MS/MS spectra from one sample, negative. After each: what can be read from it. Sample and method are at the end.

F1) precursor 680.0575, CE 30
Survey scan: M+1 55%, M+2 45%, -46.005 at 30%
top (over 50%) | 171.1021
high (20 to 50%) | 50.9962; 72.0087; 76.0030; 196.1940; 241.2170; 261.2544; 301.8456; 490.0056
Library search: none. No formula scored well. Retention time: 3.5 min.

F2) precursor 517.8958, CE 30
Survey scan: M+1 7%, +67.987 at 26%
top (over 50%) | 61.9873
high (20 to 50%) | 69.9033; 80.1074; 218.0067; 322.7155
Reads as inorganic or metal-containing ion. (p = 0.65). Retention time: 3.6 min.

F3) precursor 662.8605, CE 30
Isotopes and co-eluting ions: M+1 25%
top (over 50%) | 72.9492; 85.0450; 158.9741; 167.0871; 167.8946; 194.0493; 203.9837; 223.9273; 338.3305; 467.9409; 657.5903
Reads as inorganic or metal-containing ion. (p = 0.65). Retention time: 3.6 min.

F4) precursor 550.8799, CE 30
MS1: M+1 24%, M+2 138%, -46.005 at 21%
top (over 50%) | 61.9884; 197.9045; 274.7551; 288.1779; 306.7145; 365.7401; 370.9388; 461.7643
Reads as inorganic or metal-containing ion. (p = 0.65). Retention time: 3.6 min.

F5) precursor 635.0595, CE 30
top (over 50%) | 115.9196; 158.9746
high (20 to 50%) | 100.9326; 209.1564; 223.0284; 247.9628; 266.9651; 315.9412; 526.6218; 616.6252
Reads as inorganic or metal-containing ion. (p = 0.65) The spectrum may be mixed. Retention time: 3.6 min.

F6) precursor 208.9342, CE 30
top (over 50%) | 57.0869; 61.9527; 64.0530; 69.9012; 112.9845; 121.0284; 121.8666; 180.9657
Reads as inorganic or metal-containing ion. (p = 0.65). Retention time: 3.6 min.

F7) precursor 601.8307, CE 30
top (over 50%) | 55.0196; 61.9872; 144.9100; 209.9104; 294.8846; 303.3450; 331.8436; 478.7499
Reads as inorganic or metal-containing ion. (p = 0.65). Retention time: 3.6 min.

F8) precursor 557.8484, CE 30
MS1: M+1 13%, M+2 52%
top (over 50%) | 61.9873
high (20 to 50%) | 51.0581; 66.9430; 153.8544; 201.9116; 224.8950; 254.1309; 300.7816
Reads as inorganic or metal-containing ion. (p = 0.65). Retention time: 3.6 min.

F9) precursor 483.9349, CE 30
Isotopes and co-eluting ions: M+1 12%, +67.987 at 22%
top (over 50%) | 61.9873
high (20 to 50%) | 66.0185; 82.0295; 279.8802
Reads as inorganic or metal-containing ion. (p = 0.65). Retention time: 3.7 min.

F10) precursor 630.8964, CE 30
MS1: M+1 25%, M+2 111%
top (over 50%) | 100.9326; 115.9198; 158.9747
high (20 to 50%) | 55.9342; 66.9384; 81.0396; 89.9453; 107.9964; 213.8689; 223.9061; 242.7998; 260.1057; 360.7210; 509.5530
Reads as inorganic or metal-containing ion. (p = 0.65). Retention time: 3.7 min.

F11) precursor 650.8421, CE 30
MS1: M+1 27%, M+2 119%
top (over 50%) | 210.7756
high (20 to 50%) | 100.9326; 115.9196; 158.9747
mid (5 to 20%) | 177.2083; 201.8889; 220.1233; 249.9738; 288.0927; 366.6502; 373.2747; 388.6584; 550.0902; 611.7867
Reads as inorganic or metal-containing ion. (p = 0.65). Retention time: 3.7 min.

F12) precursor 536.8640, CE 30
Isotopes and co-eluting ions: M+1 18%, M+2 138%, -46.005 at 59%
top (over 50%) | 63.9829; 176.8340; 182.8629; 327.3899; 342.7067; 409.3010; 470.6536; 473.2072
Reads as inorganic or metal-containing ion. (p = 0.65). Retention time: 3.7 min.

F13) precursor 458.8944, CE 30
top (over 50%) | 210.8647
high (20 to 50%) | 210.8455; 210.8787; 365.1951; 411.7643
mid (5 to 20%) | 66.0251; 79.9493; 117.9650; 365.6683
Reads as inorganic or metal-containing ion. (p = 0.65) The spectrum may be mixed. Retention time: 3.8 min.

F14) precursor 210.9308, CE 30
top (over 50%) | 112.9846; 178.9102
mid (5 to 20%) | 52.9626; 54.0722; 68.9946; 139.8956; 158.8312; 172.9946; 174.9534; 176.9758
Reads as inorganic or metal-containing ion. (p = 0.80) The spectrum may be mixed. Retention time: 3.8 min.

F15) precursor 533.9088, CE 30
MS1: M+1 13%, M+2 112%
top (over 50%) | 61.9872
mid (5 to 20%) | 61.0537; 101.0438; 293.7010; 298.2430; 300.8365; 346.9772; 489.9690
Reads as inorganic or metal-containing ion. (p = 0.65). Retention time: 3.8 min.

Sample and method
Acquired on: Thermo Q Exactive HF-X Orbitrap
Preparation in this study: Plasma fractionated by FPLC (Superose 6); lipids extracted with MTBE/methanol/water with SPLASH internal standard; reversed-phase C30 LC-MS, Q Exactive HF-X, polarity switching, 200-1400 m/z.
Sample metadata: method: reversed phase C30, polarity switching; run type: pooled QC; sec fraction: QC Pool; material: Blood (plasma); sample source: Plasma VLDL Fraction
Study: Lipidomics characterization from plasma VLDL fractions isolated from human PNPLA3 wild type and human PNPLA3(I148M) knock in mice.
